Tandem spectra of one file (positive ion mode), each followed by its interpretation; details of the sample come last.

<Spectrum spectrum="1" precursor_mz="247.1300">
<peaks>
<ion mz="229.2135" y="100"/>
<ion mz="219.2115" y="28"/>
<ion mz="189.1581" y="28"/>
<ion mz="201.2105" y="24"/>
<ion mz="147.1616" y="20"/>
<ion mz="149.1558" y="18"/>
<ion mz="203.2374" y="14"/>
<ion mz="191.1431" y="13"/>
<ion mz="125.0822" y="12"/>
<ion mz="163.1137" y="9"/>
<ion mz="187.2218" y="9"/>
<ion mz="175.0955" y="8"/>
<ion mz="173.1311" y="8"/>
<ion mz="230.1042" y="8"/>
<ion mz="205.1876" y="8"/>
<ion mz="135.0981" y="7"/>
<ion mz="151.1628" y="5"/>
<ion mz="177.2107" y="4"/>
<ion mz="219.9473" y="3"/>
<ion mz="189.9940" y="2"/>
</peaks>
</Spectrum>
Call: Composition C13H20NaO3+; not identified further. This ion alone may not settle the call. Some main peaks are unassigned, so the spectrum may be mixed. It comes off at 460 s.

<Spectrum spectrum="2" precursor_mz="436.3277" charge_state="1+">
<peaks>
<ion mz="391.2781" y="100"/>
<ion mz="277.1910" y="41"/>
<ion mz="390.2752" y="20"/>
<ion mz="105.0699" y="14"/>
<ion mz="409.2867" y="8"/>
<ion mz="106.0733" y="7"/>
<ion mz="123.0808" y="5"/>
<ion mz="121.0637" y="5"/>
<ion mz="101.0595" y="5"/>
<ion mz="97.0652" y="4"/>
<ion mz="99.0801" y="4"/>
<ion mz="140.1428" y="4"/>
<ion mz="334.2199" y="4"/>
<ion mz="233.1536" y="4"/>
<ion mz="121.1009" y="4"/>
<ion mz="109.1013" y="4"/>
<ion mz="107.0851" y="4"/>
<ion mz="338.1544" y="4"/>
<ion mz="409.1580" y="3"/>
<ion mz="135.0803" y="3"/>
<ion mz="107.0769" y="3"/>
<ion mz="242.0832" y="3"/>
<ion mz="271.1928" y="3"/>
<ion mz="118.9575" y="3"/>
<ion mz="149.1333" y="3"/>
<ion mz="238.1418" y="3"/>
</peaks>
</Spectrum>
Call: Fragments with one fitting formula: 123.0808 C8H11O+, 105.0699 C8H9+. No confident formula. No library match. It comes off at 465 s.

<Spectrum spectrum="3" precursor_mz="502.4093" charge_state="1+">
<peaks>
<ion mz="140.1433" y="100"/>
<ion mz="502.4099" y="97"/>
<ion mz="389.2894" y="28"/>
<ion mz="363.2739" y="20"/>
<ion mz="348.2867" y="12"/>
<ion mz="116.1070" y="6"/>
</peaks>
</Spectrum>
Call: Tentative formulas, best first: C28H56NO6+ (93% of fragment height). If C28H56NO6+: fragments: 389.2894 C21H41O6+, 363.2739 C19H39O6+. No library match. It comes off at 469 s.

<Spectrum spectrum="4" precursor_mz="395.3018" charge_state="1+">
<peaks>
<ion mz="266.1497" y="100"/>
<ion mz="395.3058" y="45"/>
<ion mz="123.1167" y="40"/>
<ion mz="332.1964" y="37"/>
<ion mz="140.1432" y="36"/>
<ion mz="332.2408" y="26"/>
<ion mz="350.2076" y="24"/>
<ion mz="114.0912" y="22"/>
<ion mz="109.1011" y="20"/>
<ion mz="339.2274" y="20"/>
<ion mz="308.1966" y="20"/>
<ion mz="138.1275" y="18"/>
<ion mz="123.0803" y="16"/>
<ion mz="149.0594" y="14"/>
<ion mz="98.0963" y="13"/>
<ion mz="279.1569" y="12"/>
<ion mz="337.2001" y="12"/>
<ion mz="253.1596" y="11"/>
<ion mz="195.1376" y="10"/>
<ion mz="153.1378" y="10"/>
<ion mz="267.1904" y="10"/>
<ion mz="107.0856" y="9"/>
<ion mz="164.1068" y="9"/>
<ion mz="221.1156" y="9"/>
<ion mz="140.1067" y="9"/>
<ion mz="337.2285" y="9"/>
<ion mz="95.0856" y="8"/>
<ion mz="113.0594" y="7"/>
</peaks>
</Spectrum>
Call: Fragments with one fitting formula: 140.1432 C9H18N+, 138.1275 C9H16N+, 123.1167 C9H15+, 109.1011 C8H13+, 107.0856 C8H11+, 98.0963 C6H12N+, 95.0856 C7H11+. No confident formula. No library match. It comes off at 461 s.

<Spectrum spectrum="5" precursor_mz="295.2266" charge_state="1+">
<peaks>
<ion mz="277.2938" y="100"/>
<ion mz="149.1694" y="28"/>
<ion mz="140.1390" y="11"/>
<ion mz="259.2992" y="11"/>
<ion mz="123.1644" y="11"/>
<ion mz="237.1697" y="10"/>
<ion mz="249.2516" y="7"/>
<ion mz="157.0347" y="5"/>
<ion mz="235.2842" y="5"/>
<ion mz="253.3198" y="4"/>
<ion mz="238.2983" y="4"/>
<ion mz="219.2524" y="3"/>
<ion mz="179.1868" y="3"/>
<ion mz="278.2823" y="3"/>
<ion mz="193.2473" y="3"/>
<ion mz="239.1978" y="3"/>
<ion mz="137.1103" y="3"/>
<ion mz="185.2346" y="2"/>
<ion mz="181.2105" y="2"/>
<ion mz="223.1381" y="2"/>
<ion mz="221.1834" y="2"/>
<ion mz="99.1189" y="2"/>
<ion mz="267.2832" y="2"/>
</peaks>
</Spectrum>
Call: Composition C18H31O3+; not identified further. This scan alone may not settle the call. Some main peaks are unassigned, so the spectrum may be mixed. It comes off at 469 s.

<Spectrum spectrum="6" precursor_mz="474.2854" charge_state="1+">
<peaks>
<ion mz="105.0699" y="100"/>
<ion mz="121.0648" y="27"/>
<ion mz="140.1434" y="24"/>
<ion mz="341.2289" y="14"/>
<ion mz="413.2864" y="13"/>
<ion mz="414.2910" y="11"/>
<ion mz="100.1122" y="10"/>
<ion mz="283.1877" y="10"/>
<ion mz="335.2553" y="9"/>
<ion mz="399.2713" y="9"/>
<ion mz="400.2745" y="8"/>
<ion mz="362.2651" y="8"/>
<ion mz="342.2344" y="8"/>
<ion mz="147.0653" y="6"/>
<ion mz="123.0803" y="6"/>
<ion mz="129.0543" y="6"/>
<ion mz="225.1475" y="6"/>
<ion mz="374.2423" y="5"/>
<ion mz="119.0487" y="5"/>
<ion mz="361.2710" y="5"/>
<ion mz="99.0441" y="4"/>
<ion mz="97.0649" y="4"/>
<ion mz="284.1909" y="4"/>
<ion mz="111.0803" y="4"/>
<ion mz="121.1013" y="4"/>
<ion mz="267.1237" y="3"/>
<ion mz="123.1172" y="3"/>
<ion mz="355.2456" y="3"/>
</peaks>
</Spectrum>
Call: Fragments with one fitting formula: 140.1434 C9H18N+, 105.0699 C8H9+, 100.1122 C6H14N+. No confident formula. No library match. It comes off at 461 s.

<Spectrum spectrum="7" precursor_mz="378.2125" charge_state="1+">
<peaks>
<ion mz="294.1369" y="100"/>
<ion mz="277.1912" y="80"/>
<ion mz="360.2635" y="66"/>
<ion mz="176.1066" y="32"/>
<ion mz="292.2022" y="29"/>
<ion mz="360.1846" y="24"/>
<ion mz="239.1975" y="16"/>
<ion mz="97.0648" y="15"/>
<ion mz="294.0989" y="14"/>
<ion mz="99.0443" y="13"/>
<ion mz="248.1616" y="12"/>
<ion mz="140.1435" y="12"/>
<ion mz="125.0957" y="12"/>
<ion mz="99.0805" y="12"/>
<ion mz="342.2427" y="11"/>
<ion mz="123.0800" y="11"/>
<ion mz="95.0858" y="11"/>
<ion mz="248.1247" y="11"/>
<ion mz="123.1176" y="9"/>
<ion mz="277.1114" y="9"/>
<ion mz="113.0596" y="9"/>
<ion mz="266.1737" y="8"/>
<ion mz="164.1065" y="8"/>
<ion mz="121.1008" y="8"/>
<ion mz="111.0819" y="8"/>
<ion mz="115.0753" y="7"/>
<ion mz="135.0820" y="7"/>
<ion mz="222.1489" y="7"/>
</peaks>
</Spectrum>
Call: Best ion formula, uncertain: C17H32NO8+. The call may need more than this one scan. It comes off at 460 s.

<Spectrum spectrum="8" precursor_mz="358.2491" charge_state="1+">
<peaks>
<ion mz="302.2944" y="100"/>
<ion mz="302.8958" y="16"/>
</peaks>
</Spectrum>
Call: Composition C21H32N3O2+; not identified further. This scan alone may not settle the call. Some main peaks are unassigned, so the spectrum may be mixed. It comes off at 482 s.

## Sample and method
Sample origin: Homo sapiens
MS platform: LTQ Orbitrap Velos
Method: lipidomics LC-MS/MS positive mode, HSS T3 column, LTQ Orbitrap Velos
Time: 24 h
Treatment: icMERS-CoV infection
Material: primary human airway epithelial cells
Data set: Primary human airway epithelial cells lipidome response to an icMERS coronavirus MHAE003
